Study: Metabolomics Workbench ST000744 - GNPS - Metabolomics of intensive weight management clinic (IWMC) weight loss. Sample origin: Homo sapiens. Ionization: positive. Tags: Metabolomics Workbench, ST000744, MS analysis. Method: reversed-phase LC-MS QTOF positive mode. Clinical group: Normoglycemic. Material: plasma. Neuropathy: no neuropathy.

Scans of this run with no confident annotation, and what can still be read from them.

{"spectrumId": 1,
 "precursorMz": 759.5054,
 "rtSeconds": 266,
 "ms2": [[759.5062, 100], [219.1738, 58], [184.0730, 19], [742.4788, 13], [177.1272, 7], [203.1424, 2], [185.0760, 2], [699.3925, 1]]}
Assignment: Mass differences fit NH3 to 742.4788. Tentative formulas, best first: C36H77N2O10P2+ (88% of fragment height); C45H67N4O6+ (85% of fragment height).

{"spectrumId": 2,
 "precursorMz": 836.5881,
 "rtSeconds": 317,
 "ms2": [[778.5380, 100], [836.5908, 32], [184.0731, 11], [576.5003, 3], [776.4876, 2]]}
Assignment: Ion formula probably C44H84NO13+. What was isolated is the M+2 isotope of that ion.

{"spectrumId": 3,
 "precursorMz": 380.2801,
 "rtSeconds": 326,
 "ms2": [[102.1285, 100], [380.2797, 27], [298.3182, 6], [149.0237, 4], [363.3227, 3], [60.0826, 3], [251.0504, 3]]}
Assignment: Fragments with one fitting formula: 102.1285 C6H16N+. Tentative formulas, best first: C22H38NO4+ (62% of fragment height).

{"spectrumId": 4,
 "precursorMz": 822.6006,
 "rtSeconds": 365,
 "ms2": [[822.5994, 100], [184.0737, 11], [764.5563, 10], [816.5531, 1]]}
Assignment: Ion formula probably C47H85NO8P+. Likely class: Glycerophospholipids. Confidence 0.68.

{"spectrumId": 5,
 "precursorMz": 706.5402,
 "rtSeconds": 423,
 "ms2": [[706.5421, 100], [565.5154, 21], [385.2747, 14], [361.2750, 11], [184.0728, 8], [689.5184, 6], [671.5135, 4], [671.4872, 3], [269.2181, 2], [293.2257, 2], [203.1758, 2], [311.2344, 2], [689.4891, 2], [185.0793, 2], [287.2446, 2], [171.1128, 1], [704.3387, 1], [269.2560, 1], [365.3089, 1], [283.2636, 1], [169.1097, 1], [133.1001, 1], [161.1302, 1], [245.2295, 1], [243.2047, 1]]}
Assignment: Mass differences fit NH3 to 689.5184. Ion formula C38H77NO8P+; adduct and structure open.

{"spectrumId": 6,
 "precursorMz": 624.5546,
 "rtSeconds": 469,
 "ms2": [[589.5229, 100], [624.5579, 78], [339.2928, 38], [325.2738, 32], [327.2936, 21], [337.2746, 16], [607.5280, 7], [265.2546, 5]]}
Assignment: Ion formula C38H74NO5+; adduct and structure open. Likely class: Glycerolipids. Confidence 1.00.

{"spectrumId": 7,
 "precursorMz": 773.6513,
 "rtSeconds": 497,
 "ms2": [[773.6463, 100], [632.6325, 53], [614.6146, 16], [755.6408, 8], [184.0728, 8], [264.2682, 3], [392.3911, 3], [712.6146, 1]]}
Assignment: Mass differences fit H2O to 755.6408, C2H8NO4P to 632.6325.

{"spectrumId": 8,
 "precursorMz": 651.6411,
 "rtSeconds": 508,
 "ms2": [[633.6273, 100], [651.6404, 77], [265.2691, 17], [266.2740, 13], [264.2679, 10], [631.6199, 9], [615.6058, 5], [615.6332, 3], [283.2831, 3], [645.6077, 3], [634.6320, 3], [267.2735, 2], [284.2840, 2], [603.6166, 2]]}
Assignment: Tentative formulas, best first: C41H83N2O3+ (37% of fragment height). If right, neutral C41H82N2O3, [M+H]+.

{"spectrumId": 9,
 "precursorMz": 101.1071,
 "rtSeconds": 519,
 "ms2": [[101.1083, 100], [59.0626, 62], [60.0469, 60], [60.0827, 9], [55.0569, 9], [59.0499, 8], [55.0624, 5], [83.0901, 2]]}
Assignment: Likely formula C5H12N2 ([M+H]+, ion C5H13N2+). Much of the strong signal is not assigned to this ion.

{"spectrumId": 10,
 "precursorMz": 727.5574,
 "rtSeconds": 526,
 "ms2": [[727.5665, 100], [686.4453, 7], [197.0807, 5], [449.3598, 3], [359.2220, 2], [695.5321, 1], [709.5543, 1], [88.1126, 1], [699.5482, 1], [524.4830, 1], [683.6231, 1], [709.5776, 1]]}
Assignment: Mass differences fit CH4O to 695.5321. Fragments with one fitting formula: 88.1126 C5H14N+.

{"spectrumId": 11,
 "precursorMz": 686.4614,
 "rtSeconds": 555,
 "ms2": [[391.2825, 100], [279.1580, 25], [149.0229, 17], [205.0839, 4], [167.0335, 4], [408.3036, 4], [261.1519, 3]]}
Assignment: Tentative formulas, best first: C40H64NO8+ (89% of fragment height). If right, neutral C40H63NO8, [M+H]+.

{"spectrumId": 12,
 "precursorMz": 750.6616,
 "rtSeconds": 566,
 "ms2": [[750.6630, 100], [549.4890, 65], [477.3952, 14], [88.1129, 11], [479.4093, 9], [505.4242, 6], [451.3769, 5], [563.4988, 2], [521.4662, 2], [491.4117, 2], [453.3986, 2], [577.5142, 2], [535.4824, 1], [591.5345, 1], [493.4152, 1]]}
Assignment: Ion formula C46H88NO6+; adduct and structure open. Likely class: Glycerolipids. This scan alone may not settle the call. Confidence 0.93.

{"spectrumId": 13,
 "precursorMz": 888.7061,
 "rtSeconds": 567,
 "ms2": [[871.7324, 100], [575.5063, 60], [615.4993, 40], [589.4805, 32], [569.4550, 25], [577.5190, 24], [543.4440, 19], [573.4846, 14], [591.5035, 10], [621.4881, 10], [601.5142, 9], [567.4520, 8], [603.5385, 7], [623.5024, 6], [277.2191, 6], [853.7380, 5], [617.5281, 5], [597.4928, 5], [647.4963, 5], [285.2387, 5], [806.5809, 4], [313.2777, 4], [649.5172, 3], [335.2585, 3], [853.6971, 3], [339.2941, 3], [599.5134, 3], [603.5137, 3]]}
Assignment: Ion formula C57H94NO6+; adduct and structure open. Likely class: Glycerolipids. Confidence 0.98.

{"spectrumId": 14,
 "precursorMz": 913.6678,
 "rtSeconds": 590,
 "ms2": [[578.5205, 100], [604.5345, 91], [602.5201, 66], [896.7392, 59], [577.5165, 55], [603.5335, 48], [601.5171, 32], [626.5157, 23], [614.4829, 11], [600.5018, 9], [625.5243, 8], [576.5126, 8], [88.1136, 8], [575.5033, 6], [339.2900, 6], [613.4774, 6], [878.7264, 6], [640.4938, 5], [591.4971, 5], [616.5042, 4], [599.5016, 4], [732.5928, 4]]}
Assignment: Ion formula probably C57H94KO6+.

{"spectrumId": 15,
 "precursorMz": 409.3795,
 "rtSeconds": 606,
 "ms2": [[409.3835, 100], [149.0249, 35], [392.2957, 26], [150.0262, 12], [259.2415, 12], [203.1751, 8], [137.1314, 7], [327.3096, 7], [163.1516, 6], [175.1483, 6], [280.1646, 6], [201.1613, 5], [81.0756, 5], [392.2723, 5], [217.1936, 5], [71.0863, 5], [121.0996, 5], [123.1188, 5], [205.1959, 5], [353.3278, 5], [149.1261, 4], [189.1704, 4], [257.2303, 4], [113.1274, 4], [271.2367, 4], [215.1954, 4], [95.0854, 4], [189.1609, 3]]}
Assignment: Fragments with one fitting formula: 95.0854 C7H11+, 71.0863 C5H11+.
